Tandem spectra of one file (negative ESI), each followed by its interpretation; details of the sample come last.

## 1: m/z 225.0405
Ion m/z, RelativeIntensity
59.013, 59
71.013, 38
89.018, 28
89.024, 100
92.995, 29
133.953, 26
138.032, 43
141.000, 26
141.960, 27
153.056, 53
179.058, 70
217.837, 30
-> Composition C10H9O6-; not identified further. This scan alone may not settle the call. The spectrum may be mixed. Retention 190 s. CE 40.

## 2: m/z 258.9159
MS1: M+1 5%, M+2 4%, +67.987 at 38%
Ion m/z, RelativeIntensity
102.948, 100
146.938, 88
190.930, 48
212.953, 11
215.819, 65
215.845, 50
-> Reads as iron adduct ion (FeC4H4O8Na-). Retention 190 s. CE 40.

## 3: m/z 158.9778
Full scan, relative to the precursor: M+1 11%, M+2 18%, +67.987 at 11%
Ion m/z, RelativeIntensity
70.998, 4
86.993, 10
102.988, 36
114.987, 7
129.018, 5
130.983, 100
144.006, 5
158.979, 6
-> Reads as magnesium adduct ion (MgC3H3O6-). Retention 191 s. CE 40.

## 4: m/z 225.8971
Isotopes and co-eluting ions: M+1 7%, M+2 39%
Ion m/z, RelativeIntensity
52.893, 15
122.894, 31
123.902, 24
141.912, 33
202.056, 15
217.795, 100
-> Reads as inorganic or metal-containing ion. This scan alone may not settle the call. Retention 191 s. CE 40.

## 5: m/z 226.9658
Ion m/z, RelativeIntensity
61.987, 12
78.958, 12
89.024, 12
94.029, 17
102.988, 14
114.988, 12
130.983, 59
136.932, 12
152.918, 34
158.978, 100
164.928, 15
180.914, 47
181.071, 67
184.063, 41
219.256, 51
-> Reads as inorganic or metal-containing ion. This scan alone may not settle the call. The spectrum may be mixed. Retention 191 s. CE 40.

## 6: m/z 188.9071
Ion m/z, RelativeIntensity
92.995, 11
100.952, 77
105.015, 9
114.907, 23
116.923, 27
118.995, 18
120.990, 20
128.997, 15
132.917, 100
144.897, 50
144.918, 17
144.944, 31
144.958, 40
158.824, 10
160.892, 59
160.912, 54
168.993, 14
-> Reads as inorganic or metal-containing ion. The spectrum may be mixed. Retention 191 s. CE 40.

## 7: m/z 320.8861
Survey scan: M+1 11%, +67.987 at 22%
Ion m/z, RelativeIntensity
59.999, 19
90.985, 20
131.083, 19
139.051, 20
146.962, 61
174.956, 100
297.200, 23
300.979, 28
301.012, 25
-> Reads as inorganic or metal-containing ion. This scan alone may not settle the call. Retention 191 s. CE 40.

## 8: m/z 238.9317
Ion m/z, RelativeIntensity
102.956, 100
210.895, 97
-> Reads as inorganic or metal-containing ion. This scan alone may not settle the call. The spectrum may be mixed. Retention 191 s. CE 40.

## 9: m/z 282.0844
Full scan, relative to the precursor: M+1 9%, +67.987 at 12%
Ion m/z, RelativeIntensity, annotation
51.045, 4, 
63.887, 4, 
108.020, 6, C4H2N3O- (C6H10N2O4 lost)
129.986, 4, 
133.015, 25, 
150.041, 100, C5H4N5O- (piece *n1cnc2c(=O)[nH]c(N)nc21)
158.884, 4, 
282.084, 40, C10H12N5O5- precursor
-> [M-H]- of C10H13N5O5, probably Guanosine, Nc1nc2c(ncn2C2OC(CO)C(O)C2O)c(=O)[nH]1. Class: Purine nucleosides. Retention 192 s. CE 40.
Ranked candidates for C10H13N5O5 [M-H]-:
  Guanosine, Nc1nc2c(ncn2C2OC(CO)C(O)C2O)c(=O)[nH]1 (82%)
  not listed (18%)

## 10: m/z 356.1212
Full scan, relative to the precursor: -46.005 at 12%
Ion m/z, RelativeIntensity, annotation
66.974, 28, 
89.024, 100, C3H5O3-
118.052, 32, 
178.126, 31, 
215.085, 63, 
300.991, 57, 
-> Ion formula probably C13H18N5O7-. Retention 192 s. CE 40.

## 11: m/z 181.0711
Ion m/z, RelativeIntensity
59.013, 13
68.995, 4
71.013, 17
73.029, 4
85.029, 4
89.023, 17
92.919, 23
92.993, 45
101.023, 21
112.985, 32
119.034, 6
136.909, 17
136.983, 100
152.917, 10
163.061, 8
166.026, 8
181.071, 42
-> Composition C6H13O6-; not identified further. Some main peaks are unassigned, so the spectrum may be mixed. The spectrum may be mixed. Retention 192 s. CE 40.

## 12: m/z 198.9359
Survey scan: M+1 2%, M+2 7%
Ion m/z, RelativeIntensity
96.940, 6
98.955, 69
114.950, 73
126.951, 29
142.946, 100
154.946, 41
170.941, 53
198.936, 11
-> Reads as inorganic or metal-containing ion. Retention 193 s. CE 40.

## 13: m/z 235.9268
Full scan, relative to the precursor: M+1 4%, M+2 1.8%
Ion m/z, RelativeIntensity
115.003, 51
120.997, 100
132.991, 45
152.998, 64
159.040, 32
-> Reads as inorganic or metal-containing ion. This scan alone may not settle the call. Retention 193 s. CE 40.

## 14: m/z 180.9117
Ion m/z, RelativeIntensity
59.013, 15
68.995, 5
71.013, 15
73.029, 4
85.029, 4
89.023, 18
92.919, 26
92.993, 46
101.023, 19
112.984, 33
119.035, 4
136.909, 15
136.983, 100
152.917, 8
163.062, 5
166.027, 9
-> No confident match or formula. The spectrum may be mixed. Retention 193 s. CE 40.

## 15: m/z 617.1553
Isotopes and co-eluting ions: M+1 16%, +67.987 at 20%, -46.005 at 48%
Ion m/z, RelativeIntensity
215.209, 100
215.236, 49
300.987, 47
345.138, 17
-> Ion formula probably C26H35O13P2-. This scan alone may not settle the call. Some main peaks are unassigned, so the spectrum may be mixed. Retention 193 s. CE 40.

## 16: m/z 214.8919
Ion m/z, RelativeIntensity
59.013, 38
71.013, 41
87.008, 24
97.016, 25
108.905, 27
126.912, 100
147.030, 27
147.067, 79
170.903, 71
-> Not annotated. The spectrum may be mixed. Retention 194 s. CE 40.

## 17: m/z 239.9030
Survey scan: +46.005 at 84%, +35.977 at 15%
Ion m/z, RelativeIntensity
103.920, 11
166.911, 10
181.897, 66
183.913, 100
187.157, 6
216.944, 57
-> Reads as inorganic or metal-containing ion. Retention 194 s. CE 40.

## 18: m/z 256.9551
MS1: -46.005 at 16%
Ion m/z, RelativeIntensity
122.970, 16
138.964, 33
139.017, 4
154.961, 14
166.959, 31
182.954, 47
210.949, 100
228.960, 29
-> Reads as inorganic or metal-containing ion. Retention 194 s. CE 40.

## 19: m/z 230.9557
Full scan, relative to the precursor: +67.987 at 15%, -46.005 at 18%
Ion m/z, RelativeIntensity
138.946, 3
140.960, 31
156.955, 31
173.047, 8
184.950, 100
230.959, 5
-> Precursor loses CH2O2 to 184.950, C2H2O3 to 156.955. Retention 194 s. CE 40.

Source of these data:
Sample origin: Triticum aestivum
Acquired on: Thermo Q Exactive HF-X Orbitrap
Study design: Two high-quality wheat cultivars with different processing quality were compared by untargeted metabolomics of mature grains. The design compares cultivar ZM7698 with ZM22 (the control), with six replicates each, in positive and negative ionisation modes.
Method: negative polarity, C18
Material: grain
Strain: Zhengmai 7698
Extract: 80% methanol
This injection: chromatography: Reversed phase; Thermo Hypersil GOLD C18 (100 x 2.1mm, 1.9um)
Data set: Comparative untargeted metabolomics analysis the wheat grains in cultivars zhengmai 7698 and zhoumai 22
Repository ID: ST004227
